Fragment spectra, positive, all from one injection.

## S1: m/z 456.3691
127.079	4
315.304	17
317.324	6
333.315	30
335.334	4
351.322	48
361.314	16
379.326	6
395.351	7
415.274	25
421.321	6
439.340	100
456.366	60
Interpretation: C26H50NO5+; most likely C26H46O5 as [M+NH4]+. No structure assigned. This scan alone may not settle the call. Elutes at 4.0 min.
Peak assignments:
m/z 456.366 C26H50NO5+ precursor
m/z 439.340 C26H47O5+ loss of NH3
m/z 395.351 C25H47O3+ loss of CH3NO2
m/z 333.315 C23H41O+ loss of C3H9NO4
m/z 315.304 C23H39+ loss of C3H11NO5
Structure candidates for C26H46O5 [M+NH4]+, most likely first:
CCCCCCCCCCCCCCCCCC=C1CC(CO)(COC(C)=O)OC1=O (19%)
none of these (81%)

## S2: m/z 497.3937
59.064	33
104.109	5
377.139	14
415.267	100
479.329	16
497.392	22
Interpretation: Best ion formula, uncertain: C28H53N2O5+. Another ion of the same compound would help confirm this. Elutes at 4.0 min.

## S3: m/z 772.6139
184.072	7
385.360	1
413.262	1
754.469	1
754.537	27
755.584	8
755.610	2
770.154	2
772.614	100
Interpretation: Best ion formula, uncertain: C40H86NO12+. This scan alone may not settle the call. Elutes at 4.1 min.

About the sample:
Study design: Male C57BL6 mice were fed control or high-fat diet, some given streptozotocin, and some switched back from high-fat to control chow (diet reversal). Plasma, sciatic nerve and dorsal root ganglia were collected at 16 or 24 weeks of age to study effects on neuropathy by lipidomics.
Run details: run type: pooled QC
Dataset: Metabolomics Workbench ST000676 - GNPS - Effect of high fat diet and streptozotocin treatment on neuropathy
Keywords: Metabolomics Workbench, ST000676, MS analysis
